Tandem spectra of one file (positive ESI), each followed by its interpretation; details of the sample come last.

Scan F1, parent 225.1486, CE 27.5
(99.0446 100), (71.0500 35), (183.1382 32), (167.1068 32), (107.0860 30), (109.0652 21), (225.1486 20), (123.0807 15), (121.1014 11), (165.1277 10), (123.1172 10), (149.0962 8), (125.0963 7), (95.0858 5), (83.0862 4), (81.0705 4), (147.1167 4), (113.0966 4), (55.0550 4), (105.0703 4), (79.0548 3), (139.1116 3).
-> C13H21O3+; most likely C13H20O3 as [M+H]+. No structure assigned. Estimated probability 0.84.
Fragment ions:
- 225.1486 = C13H21O3+ precursor
- 183.1382 = C11H19O2+ loss of C2H2O
- 167.1068 = C10H15O2+ loss of C3H6O
- 165.1277 = C11H17O+ loss of C2H4O2
- 149.0962 = C10H13O+ loss of C3H8O2
- 147.1167 = C11H15+ loss of C2H6O3
- 125.0963 = C8H13O+ loss of C5H8O2
- 123.1172 = C9H15+ loss of C4H6O3
- 123.0807 = C8H11O+ loss of C5H10O2
- 121.1014 = C9H13+ loss of C4H8O3
- 113.0966 = C7H13O+ loss of C6H8O2
- 109.0652 = C7H9O+ loss of C6H12O2
- 107.0860 = C8H11+ loss of C5H10O3
- 99.0446 = C5H7O2+ loss of C8H14O
- 95.0858 = C7H11+ loss of C6H10O3
- 83.0862 = C6H11+ loss of C7H10O3
- 81.0705 = C6H9+ loss of C7H12O3
- 71.0500 = C4H7O+ loss of C9H14O2

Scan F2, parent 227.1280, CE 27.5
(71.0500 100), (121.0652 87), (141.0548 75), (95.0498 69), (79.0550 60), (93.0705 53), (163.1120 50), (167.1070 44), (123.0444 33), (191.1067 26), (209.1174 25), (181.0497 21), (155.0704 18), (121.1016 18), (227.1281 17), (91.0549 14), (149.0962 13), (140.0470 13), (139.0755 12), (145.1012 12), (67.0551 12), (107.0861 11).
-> C12H19O4+; most likely C12H18O4 as [M+H]+. No structure assigned. Estimated probability 0.80.
Fragment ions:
- 227.1281 = C12H19O4+ precursor
- 209.1174 = C12H17O3+ loss of H2O
- 191.1067 = C12H15O2+ loss of 2 H2O
- 167.1070 = C10H15O2+ loss of C2H4O2
- 163.1120 = C11H15O+ loss of CH2O2 + H2O
- 155.0704 = C8H11O3+ loss of C4H8O
- 149.0962 = C10H13O+ loss of C2H6O3
- 145.1012 = C11H13+ loss of CH6O4
- 141.0548 = C7H9O3+ loss of C5H10O
- 140.0470 = C7H8O3+•
- 139.0755 = C8H11O2+ loss of C4H8O2
- 123.0444 = C7H7O2+ loss of C5H12O2
- 121.1016 = C9H13+ loss of C3H6O4
- 121.0652 = C8H9O+ loss of C4H10O3
- 107.0861 = C8H11+ loss of C4H8O4
- 95.0498 = C6H7O+ loss of C6H12O3
- 93.0705 = C7H9+ loss of C5H10O4
- 91.0549 = C7H7+ loss of C5H12O4
- 79.0550 = C6H7+ loss of C6H12O4
- 71.0500 = C4H7O+ loss of C8H12O3
- 67.0551 = C5H7+ loss of C7H12O4

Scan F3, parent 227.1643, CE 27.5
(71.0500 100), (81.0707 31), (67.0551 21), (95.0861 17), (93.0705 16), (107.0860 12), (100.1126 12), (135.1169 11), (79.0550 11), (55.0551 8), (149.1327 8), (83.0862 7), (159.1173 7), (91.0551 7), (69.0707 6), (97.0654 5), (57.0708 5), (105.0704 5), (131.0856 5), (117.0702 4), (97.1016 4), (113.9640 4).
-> Tentatively the lipid FA 12:2;O methyl ester (C13H22O3, [M+H]+). Estimated probability 0.59.
Fragment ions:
- 159.1173 = C12H15+ loss of CH8O3
- 149.1327 = C11H17+ loss of C2H6O3
- 135.1169 = C10H15+ loss of C3H8O3
- 131.0856 = C10H11+ loss of C3H12O3
- 117.0702 = C9H9+ loss of C4H14O3
- 107.0860 = C8H11+ loss of C5H12O3
- 105.0704 = C8H9+ loss of C5H14O3
- 97.1016 = C7H13+ loss of C6H10O3
- 97.0654 = C6H9O+ loss of C7H14O2
- 95.0861 = C7H11+ loss of C6H12O3
- 93.0705 = C7H9+ loss of C6H14O3
- 91.0551 = C7H7+ loss of C6H16O3
- 83.0862 = C6H11+ loss of C7H12O3
- 81.0707 = C6H9+ loss of C7H14O3
- 79.0550 = C6H7+ loss of C7H16O3
- 71.0500 = C4H7O+ loss of C9H16O2
- 69.0707 = C5H9+ loss of C8H14O3
- 67.0551 = C5H7+ loss of C8H16O3
- 57.0708 = C4H9+ loss of C9H14O3
- 55.0551 = C4H7+ loss of C9H16O3

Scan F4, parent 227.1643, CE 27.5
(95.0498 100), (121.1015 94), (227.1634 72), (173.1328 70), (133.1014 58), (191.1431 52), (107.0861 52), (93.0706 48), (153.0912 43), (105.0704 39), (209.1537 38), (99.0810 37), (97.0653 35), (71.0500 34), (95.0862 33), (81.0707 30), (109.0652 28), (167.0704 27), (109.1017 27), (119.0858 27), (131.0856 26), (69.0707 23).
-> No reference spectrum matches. No confident formula. Precursor loses H2O to 209.1537, 2 H2O to 191.1431, 3 H2O to 173.1328. Low-mass fragments fit 121.1015 C9H13+, 109.1017 C8H13+, 109.0652 C7H9O+, 107.0861 C8H11+, 99.0810 C6H11O+, 97.0653 C6H9O+, 95.0862 C7H11+, 95.0498 C6H7O+, 93.0706 C7H9+.

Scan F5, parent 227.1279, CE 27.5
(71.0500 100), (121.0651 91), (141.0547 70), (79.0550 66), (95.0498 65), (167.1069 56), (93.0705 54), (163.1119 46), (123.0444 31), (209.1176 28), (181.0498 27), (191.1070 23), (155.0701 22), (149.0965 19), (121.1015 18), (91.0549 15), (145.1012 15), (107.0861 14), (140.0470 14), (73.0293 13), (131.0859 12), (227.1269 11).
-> C12H19O4+; most likely C12H18O4 as [M+H]+. No structure assigned. Estimated probability 0.80.
Fragment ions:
- 227.1269 = C12H19O4+ precursor
- 209.1176 = C12H17O3+ loss of H2O
- 191.1070 = C12H15O2+ loss of 2 H2O
- 167.1069 = C10H15O2+ loss of C2H4O2
- 163.1119 = C11H15O+ loss of CH2O2 + H2O
- 155.0701 = C8H11O3+ loss of C4H8O
- 149.0965 = C10H13O+ loss of C2H6O3
- 145.1012 = C11H13+ loss of CH6O4
- 141.0547 = C7H9O3+ loss of C5H10O
- 140.0470 = C7H8O3+•
- 131.0859 = C10H11+ loss of C2H8O4
- 123.0444 = C7H7O2+ loss of C5H12O2
- 121.1015 = C9H13+ loss of C3H6O4
- 121.0651 = C8H9O+ loss of C4H10O3
- 107.0861 = C8H11+ loss of C4H8O4
- 95.0498 = C6H7O+ loss of C6H12O3
- 93.0705 = C7H9+ loss of C5H10O4
- 91.0549 = C7H7+ loss of C5H12O4
- 79.0550 = C6H7+ loss of C6H12O4
- 73.0293 = C3H5O2+ loss of C9H14O2
- 71.0500 = C4H7O+ loss of C8H12O3

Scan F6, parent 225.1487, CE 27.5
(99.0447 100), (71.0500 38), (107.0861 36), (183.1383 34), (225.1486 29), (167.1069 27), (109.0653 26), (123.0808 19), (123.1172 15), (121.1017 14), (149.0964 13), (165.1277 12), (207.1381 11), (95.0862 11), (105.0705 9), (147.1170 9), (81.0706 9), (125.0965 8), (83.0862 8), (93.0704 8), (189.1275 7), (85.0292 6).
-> C13H21O3+; most likely C13H20O3 as [M+H]+. No structure assigned. Estimated probability 0.84.
Fragment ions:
- 225.1486 = C13H21O3+ precursor
- 207.1381 = C13H19O2+ loss of H2O
- 189.1275 = C13H17O+ loss of 2 H2O
- 183.1383 = C11H19O2+ loss of C2H2O
- 167.1069 = C10H15O2+ loss of C3H6O
- 165.1277 = C11H17O+ loss of C2H4O2
- 149.0964 = C10H13O+ loss of C3H8O2
- 147.1170 = C11H15+ loss of C2H6O3
- 125.0965 = C8H13O+ loss of C5H8O2
- 123.1172 = C9H15+ loss of C4H6O3
- 123.0808 = C8H11O+ loss of C5H10O2
- 121.1017 = C9H13+ loss of C4H8O3
- 109.0653 = C7H9O+ loss of C6H12O2
- 107.0861 = C8H11+ loss of C5H10O3
- 105.0705 = C8H9+ loss of C5H12O3
- 99.0447 = C5H7O2+ loss of C8H14O
- 95.0862 = C7H11+ loss of C6H10O3
- 93.0704 = C7H9+ loss of C6H12O3
- 85.0292 = C4H5O2+ loss of C9H16O
- 83.0862 = C6H11+ loss of C7H10O3
- 81.0706 = C6H9+ loss of C7H12O3
- 71.0500 = C4H7O+ loss of C9H14O2

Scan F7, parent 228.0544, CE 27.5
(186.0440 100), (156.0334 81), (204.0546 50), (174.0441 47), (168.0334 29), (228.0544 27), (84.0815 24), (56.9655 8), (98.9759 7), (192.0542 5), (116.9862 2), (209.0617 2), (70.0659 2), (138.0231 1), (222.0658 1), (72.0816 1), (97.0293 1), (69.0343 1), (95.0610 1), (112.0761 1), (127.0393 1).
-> Likely calcium adduct ion: CaC8H14NO4+. Estimated probability 0.89.

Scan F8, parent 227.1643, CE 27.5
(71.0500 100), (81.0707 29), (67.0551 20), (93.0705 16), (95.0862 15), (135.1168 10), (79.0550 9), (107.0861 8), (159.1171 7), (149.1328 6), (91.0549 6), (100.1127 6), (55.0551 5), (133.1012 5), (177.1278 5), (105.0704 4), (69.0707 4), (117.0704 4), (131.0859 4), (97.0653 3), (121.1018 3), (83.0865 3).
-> Tentatively the lipid FA 12:2;O methyl ester (C13H22O3, [M+H]+). Estimated probability 0.59.
Fragment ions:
- 177.1278 = C12H17O+ loss of CH6O2
- 159.1171 = C12H15+ loss of CH8O3
- 149.1328 = C11H17+ loss of C2H6O3
- 135.1168 = C10H15+ loss of C3H8O3
- 133.1012 = C10H13+ loss of C3H10O3
- 107.0861 = C8H11+ loss of C5H12O3
- 105.0704 = C8H9+ loss of C5H14O3
- 95.0862 = C7H11+ loss of C6H12O3
- 93.0705 = C7H9+ loss of C6H14O3
- 91.0549 = C7H7+ loss of C6H16O3
- 81.0707 = C6H9+ loss of C7H14O3
- 79.0550 = C6H7+ loss of C7H16O3
- 71.0500 = C4H7O+ loss of C9H16O2
- 67.0551 = C5H7+ loss of C8H16O3
- 55.0551 = C4H7+ loss of C9H16O3

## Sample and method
Study organism: Zanthoxylum armatum
Acquired on: Q Exactive
Study: Reference metabolome of Zanthoxylum armatum, several tissues, redundant spectra removed
